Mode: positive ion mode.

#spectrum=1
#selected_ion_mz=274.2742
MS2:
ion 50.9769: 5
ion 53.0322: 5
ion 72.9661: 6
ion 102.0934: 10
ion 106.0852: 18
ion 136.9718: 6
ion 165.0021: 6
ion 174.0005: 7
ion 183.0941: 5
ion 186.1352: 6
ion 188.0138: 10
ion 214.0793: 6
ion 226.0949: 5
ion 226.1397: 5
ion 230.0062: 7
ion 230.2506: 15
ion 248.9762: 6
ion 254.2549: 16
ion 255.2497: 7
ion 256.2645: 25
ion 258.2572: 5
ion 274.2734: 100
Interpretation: Tentative composition C16H36NO2+. Retention 2.0 min.

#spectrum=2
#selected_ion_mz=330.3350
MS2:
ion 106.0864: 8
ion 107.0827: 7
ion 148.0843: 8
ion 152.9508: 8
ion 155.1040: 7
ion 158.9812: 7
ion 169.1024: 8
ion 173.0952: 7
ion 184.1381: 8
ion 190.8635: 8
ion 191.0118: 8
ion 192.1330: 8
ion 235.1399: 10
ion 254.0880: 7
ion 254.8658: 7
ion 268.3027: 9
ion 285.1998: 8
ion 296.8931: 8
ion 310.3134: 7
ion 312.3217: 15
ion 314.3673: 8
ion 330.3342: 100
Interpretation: Tentative composition C20H44NO2+. A better scan would help confirm this. Retention 2.3 min.

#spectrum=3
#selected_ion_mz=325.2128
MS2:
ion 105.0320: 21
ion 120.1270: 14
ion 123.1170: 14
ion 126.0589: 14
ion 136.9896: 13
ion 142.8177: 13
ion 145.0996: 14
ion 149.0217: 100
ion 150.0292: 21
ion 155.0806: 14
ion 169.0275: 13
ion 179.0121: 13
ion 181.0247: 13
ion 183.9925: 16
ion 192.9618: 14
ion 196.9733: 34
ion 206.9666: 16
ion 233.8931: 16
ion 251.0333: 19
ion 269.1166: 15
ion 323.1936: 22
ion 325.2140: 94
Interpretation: The ion is C20H30NaO2+. Another ion of the same compound would help confirm this. Much of the strong signal is not assigned to this ion. Retention 2.6 min.

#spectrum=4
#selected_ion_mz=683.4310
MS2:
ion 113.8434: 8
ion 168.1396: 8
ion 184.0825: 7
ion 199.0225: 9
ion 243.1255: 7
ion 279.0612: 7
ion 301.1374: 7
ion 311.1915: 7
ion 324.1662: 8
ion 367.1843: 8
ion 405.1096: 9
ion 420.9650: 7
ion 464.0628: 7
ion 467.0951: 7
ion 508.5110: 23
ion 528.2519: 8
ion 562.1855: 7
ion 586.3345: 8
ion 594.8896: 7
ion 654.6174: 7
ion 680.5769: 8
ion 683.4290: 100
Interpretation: Tentative composition C35H64NaO11+. Another ion of the same compound would help confirm this. Retention 2.6 min.

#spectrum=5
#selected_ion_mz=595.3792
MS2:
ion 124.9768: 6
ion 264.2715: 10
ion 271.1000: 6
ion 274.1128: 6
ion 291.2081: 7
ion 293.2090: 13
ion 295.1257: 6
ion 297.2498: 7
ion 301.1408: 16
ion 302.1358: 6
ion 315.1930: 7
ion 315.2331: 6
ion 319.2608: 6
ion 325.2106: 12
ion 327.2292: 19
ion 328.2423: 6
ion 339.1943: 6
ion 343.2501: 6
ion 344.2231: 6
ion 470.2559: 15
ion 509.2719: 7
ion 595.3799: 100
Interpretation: Tentatively CCCCCCCCCc1ccc(OCCOCCOCCOCCOCCOCCOCCOCCO)cc1 or a related isomer (C31H56O9, [M+Na]+). Another ion of the same compound would help confirm this. (p = 0.51). Retention 2.6 min.
Peak assignments: 271.1000 = C9H19O9+ | 343.2501 = C19H35O5+ | 509.2719 = C25H42NaO9+ loss of C6H14 | 595.3799 = C31H56NaO9+ precursor

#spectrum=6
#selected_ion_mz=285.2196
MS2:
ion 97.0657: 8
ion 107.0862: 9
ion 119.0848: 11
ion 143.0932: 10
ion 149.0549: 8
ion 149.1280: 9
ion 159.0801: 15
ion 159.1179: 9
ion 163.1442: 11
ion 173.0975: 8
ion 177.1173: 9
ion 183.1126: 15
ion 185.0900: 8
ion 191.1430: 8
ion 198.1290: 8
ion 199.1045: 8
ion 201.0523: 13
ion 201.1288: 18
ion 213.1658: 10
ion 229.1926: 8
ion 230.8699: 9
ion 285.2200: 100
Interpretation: The ion is C20H29O+. A better scan would help confirm this. Retention 2.9 min.

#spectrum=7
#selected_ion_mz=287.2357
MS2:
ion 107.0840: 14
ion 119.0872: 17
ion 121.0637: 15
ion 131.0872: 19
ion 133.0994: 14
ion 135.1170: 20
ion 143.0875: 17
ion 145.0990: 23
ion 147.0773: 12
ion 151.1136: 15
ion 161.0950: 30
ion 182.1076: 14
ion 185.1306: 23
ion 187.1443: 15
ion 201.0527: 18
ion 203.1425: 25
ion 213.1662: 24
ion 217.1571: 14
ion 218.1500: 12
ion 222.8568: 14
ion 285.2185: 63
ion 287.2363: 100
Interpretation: Tentative composition C20H31O+. Retention 2.9 min.

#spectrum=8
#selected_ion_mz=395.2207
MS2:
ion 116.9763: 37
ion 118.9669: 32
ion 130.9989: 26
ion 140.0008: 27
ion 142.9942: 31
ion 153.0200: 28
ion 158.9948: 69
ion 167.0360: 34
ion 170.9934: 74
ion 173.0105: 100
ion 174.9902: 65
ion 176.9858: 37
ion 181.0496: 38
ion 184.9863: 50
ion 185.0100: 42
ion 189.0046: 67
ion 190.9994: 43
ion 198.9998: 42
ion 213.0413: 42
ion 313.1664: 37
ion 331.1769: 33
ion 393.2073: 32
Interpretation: Likely metal adduct ion. A better scan would help confirm this. (p = 0.60). Retention 3.1 min.

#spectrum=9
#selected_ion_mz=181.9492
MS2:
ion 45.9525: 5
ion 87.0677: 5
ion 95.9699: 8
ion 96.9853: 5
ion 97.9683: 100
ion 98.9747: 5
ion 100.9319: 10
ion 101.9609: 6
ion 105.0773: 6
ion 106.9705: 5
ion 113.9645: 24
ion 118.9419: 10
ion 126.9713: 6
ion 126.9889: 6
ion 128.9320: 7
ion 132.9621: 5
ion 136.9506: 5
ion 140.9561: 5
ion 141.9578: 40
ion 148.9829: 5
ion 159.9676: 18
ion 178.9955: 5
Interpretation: Likely inorganic or metal-containing ion. (p = 0.80). Retention 4.2 min.

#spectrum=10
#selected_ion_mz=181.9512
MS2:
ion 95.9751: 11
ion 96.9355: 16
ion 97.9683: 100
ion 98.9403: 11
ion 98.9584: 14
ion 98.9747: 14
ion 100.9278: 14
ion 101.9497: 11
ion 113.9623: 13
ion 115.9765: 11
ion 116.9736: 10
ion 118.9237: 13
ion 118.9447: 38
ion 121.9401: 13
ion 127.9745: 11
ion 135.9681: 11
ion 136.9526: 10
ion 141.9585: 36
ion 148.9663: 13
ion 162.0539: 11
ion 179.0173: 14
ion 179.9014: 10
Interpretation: Likely inorganic or metal-containing ion. A better scan would help confirm this. (p = 0.78). Retention 4.4 min.

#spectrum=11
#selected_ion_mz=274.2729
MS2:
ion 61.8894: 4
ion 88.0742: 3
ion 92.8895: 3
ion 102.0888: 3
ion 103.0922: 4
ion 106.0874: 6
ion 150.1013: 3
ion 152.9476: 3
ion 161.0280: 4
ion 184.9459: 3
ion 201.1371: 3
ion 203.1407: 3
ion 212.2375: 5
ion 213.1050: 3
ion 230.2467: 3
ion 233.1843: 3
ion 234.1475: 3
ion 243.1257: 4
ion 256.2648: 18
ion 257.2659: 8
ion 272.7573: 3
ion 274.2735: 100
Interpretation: Tentative composition C16H36NO2+. Retention 5.9 min.

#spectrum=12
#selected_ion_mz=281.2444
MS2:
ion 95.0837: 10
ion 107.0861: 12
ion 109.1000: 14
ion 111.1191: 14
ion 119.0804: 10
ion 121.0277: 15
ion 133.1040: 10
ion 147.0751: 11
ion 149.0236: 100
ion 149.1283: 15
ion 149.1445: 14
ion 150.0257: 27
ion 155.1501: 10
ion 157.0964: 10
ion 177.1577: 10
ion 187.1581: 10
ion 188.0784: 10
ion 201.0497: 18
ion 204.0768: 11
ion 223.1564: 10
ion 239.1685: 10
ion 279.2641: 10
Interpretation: Formula: undetermined. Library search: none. Retention 6.7 min.

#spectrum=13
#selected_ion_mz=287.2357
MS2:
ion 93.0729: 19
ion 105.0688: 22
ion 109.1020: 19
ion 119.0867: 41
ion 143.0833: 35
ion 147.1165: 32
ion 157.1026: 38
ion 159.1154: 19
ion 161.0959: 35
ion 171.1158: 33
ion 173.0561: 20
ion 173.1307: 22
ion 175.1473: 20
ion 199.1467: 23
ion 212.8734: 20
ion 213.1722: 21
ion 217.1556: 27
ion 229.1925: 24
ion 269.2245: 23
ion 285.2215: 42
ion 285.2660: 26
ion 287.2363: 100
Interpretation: The ion is C20H31O+. (p = 0.97). Retention 6.9 min.
Peak assignments: 105.0688 = C8H9+ loss of C12H22O | 109.1020 = C8H13+ loss of C12H18O | 119.0867 = C9H11+ loss of C11H20O | 147.1165 = C11H15+ loss of C9H16O | 157.1026 = C12H13+ loss of C8H18O | 159.1154 = C12H15+ loss of C8H16O | 161.0959 = C11H13O+ loss of C9H18 | 171.1158 = C13H15+ loss of C7H16O | 173.1307 = C13H17+ loss of C7H14O | 175.1473 = C13H19+ loss of C7H12O | 199.1467 = C15H19+ loss of C5H12O | 229.1925 = C17H25+ loss of C3H6O | 269.2245 = C20H29+ loss of H2O | 287.2363 = C20H31O+ precursor

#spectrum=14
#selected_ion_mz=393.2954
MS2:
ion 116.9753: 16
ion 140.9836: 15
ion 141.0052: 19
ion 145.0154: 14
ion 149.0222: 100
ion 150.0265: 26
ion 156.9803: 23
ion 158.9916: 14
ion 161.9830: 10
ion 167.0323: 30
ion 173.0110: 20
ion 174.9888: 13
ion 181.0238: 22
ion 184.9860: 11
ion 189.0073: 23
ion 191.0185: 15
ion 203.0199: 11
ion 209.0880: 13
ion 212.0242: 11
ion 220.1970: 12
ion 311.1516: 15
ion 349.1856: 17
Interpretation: Tentative composition C22H42NaO4+. A better scan would help confirm this. Much of the strong signal is not assigned to this ion. Retention 7.1 min.

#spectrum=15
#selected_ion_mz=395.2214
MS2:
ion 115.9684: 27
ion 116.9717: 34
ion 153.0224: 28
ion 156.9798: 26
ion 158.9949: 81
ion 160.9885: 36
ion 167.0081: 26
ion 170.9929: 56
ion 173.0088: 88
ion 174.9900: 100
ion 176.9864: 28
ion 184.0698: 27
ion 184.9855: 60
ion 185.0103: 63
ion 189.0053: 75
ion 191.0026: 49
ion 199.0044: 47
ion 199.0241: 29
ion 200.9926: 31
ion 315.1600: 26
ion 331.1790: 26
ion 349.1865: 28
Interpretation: Likely metal adduct ion. A better scan would help confirm this. (p = 0.67). Retention 7.2 min.

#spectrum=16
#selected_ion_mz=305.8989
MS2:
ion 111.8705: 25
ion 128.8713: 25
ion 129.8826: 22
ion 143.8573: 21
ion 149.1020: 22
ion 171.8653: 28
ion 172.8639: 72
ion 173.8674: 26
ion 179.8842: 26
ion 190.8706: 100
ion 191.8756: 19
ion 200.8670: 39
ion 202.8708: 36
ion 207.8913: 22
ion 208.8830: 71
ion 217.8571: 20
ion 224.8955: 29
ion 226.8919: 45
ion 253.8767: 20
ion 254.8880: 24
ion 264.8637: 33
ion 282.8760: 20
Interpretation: Likely inorganic or metal-containing ion. A better scan would help confirm this. (p = 0.74). Retention 8.1 min.

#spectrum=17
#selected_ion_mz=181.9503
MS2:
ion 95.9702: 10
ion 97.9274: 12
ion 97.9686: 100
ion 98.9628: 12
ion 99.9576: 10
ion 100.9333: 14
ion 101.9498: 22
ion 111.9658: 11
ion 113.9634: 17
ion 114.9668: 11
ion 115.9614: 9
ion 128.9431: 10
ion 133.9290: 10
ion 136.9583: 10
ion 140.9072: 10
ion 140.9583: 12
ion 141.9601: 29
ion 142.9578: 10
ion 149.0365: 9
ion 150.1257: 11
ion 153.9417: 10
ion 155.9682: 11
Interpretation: Likely inorganic or metal-containing ion. A better scan would help confirm this. (p = 0.78). Retention 8.5 min.

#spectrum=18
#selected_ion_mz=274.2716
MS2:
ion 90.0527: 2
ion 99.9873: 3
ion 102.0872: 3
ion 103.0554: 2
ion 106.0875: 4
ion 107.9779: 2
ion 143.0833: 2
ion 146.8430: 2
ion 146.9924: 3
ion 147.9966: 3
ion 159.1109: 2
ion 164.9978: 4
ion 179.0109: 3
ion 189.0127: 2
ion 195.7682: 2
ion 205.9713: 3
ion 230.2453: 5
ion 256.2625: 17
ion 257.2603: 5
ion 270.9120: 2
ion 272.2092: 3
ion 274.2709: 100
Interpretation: Tentative composition C16H36NO2+. A better scan would help confirm this. Retention 10.0 min.

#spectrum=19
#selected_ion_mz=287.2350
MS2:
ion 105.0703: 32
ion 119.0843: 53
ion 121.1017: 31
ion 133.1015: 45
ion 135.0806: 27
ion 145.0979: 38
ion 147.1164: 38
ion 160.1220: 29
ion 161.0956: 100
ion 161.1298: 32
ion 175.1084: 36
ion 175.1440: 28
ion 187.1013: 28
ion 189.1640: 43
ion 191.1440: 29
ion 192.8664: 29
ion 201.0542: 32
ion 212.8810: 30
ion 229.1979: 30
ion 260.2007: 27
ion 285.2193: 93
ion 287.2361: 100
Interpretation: Tentative composition C20H31O+. Retention 10.9 min.

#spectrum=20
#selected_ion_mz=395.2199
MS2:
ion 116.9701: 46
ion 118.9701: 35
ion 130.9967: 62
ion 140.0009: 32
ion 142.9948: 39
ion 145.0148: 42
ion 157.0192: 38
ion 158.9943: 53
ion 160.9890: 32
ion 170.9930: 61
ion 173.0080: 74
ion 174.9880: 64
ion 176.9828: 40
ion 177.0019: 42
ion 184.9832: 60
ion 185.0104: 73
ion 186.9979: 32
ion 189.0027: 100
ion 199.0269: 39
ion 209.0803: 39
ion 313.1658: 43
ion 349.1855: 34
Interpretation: Likely metal adduct ion. A better scan would help confirm this. (p = 0.50). Retention 11.2 min.

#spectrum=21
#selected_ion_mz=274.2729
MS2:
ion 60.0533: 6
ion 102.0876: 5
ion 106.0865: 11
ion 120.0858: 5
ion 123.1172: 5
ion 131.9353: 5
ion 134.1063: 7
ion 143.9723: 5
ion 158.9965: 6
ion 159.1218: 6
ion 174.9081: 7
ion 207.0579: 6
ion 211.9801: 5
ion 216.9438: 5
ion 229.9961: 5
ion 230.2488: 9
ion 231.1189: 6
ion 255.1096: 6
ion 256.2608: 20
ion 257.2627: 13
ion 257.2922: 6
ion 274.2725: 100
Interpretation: Tentative composition C16H36NO2+. Retention 13.9 min.

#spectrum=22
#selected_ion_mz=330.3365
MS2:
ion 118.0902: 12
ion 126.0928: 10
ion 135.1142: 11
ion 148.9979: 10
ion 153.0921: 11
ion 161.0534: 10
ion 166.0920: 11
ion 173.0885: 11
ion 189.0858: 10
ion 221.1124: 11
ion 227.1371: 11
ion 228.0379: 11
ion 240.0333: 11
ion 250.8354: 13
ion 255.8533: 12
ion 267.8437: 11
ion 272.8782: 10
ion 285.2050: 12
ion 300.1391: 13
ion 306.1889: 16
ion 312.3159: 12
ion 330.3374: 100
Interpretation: Tentative composition C20H44NO2+. A better scan would help confirm this. Much of the strong signal is not assigned to this ion. Retention 14.3 min.

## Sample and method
Source: Homo sapiens
Instrument: maXis
Study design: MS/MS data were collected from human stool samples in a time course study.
Method: maXis instrument, MS/MS
Material: stool
Dataset: Human Stool Study from Human Stool
Keywords: Human, Time Course, Stool
